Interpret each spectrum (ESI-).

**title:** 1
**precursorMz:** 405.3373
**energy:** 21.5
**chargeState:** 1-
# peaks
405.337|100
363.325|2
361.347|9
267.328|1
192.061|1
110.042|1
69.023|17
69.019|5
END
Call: The ion is C26H45O3-. This scan alone may not settle the call. It comes off at 12.3 min.

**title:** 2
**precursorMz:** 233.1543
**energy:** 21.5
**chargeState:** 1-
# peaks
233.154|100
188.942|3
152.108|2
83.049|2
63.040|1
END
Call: Tentative composition C15H21O2-. This scan alone may not settle the call. It comes off at 12.3 min.

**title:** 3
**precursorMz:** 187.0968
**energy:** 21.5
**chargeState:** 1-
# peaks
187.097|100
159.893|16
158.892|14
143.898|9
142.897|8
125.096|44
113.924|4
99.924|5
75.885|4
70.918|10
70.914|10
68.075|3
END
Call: Reads as inorganic or metal-containing ion. This scan alone may not settle the call. It comes off at 12.3 min.

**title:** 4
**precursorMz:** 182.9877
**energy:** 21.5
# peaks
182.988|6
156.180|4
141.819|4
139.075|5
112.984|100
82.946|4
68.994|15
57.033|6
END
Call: Reads as inorganic or metal-containing ion. This scan alone may not settle the call. It comes off at 12.3 min.

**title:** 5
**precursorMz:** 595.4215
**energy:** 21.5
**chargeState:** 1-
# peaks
595.422|100 <precursor>
499.186|2
475.378|30 <C30H51O4->
248.804|1
231.005|1
213.784|1
END
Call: Tentative composition C34H59O8-. It comes off at 12.3 min.

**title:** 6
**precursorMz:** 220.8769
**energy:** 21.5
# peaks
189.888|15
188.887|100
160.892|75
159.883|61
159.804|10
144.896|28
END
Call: Reads as inorganic or metal-containing ion. It comes off at 12.4 min.

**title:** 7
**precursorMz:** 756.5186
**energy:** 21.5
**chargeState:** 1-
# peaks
756.520|98 <precursor>
710.558|28
548.506|12 <C35H66NO3->
494.290|4
279.265|3
279.233|100 <C18H31O2->
278.221|11
277.217|6 <C18H29O2->
270.254|2
266.219|2
255.233|31 <C16H31O2->
179.055|4
119.033|4
114.150|2
113.023|2
101.023|4
89.023|5
84.060|4
END
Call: Likely the lipid PE 36:3;O (C41H76NO9P, [M-H]-). It comes off at 12.4 min.

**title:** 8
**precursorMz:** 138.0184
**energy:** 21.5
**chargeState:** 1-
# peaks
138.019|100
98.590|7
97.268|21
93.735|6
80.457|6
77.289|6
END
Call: Reads as inorganic or metal-containing ion. This scan alone may not settle the call. It comes off at 12.4 min.

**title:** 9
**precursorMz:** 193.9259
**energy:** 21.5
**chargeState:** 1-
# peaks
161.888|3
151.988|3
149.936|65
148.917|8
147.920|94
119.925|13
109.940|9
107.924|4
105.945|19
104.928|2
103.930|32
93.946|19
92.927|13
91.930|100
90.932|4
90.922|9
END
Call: Reads as inorganic or metal-containing ion. It comes off at 12.5 min.

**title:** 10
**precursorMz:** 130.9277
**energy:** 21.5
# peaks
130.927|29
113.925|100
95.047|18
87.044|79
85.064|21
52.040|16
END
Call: Reads as inorganic or metal-containing ion. This scan alone may not settle the call. The spectrum may be mixed. It comes off at 12.5 min.

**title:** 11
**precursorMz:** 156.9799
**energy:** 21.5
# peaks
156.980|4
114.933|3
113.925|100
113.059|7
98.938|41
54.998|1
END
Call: Reads as inorganic or metal-containing ion. It comes off at 12.5 min.

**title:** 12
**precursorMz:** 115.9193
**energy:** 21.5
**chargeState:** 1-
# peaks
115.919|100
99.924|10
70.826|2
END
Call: Reads as inorganic or metal-containing ion. This scan alone may not settle the call. It comes off at 12.6 min.

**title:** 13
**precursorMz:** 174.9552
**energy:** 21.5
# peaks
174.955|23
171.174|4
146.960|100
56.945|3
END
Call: Reads as inorganic or metal-containing ion. This scan alone may not settle the call. It comes off at 12.6 min.

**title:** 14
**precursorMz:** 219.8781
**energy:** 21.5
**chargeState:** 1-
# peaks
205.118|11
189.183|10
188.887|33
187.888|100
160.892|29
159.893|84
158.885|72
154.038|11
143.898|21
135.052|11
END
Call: Reads as inorganic or metal-containing ion. It comes off at 12.6 min.

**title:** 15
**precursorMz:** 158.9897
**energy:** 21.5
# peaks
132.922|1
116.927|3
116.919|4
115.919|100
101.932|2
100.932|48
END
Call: Reads as inorganic or metal-containing ion. The spectrum may be mixed. It comes off at 12.6 min.

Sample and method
Sample origin: Solanum lycopersicum
MS platform: Thermo Q Exactive Plus Orbitrap
Study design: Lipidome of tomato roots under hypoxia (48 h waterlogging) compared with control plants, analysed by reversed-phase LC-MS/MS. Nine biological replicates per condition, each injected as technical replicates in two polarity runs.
Strain: Moneymaker
Extract: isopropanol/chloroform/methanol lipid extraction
Material: roots
Method: C30 reversed phase, negative mode
Treatment: hypoxia (48 h waterlogging)
Study: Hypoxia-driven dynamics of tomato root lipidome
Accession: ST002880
